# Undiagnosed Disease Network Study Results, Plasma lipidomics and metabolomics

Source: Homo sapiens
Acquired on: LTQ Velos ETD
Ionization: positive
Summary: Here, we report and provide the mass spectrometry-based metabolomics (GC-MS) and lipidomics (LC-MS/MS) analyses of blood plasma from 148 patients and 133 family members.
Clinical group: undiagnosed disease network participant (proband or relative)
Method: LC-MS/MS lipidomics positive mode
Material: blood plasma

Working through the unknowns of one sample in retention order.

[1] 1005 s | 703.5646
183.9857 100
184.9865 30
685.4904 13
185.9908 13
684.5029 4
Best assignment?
Tentative composition C39H78N2O6P+. The selected precursor is its M+2 isotope peak.

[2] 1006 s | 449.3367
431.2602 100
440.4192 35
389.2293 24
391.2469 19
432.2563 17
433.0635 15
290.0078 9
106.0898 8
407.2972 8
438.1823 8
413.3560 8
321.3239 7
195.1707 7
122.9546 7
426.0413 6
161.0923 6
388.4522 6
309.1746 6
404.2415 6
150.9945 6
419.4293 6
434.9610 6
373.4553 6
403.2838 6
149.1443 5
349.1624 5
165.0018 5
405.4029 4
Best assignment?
Tentative composition C26H45N2O4+. This scan alone may not settle the call. Much of the strong signal is not assigned to this ion.

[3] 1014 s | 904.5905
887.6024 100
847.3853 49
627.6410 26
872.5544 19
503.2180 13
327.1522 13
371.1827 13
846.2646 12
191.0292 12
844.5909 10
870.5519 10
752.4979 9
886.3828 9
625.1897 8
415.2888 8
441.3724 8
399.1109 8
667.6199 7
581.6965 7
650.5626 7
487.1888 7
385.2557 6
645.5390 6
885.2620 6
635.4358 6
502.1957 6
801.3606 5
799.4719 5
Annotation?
Tentative composition C47H87NO13P+. This scan alone may not settle the call. Much of the strong signal is not assigned to this ion.

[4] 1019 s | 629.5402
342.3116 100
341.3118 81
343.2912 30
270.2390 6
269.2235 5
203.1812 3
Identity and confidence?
Tentative composition C41H71O4+. The selected precursor is its M+2 isotope peak.

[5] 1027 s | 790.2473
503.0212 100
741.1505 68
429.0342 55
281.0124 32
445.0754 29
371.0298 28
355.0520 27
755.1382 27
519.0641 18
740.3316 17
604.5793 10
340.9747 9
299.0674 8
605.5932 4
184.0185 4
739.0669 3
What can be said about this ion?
Likely siloxane background ion. This scan alone may not settle the call. (p = 0.93)

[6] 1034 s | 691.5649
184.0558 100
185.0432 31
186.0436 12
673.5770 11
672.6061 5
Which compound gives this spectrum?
Likely inorganic or metal-containing ion. This scan alone may not settle the call. (p = 0.78)

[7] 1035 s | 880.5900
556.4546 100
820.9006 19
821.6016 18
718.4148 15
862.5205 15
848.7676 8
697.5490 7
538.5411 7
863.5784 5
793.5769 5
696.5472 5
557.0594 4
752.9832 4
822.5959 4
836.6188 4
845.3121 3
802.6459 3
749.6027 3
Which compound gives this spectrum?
Tentative composition C45H87NO13P+. This scan alone may not settle the call.

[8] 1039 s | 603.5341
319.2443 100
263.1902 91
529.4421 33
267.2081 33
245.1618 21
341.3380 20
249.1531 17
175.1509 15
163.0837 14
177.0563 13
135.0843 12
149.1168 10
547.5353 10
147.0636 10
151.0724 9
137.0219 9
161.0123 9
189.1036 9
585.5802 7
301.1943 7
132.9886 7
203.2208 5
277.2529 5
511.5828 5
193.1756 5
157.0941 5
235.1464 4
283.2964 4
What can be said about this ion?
Tentative composition C39H71O4+.

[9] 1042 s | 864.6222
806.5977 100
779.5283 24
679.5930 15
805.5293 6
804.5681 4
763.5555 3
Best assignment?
Tentative composition C46H90NO11S+. This scan alone may not settle the call.

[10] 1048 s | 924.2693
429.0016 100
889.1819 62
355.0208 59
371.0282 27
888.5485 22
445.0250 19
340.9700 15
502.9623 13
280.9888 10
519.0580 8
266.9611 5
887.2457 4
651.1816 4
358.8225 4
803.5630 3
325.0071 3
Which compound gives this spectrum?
Likely siloxane background ion. This scan alone may not settle the call. (p = 0.93)

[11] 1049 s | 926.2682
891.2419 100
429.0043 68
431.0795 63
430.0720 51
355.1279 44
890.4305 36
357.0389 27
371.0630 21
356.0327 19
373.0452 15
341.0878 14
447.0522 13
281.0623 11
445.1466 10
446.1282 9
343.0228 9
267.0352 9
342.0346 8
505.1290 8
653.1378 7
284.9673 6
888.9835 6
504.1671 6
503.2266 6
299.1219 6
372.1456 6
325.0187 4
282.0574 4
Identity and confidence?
Likely siloxane background ion. This scan alone may not settle the call. (p = 0.93)

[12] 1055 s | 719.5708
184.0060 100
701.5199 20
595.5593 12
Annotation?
Tentative composition C39H80N2O7P+. This scan alone may not settle the call.

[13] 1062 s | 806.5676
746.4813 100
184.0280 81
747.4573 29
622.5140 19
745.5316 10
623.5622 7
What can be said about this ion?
Tentative composition C46H81NO8P+. This scan alone may not settle the call.

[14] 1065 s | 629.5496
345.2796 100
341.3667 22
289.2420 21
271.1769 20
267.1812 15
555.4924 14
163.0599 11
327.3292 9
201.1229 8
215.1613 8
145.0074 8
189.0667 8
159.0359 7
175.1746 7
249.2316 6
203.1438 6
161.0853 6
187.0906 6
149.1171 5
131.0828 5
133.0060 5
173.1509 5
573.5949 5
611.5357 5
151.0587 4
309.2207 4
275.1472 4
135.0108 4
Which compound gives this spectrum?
Tentative composition C41H73O4+.

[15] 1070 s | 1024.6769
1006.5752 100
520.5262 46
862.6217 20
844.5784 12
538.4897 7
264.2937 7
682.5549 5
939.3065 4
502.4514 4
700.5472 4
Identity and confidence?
Tentative composition C52H98NO18+. This scan alone may not settle the call. Much of the strong signal is not assigned to this ion.
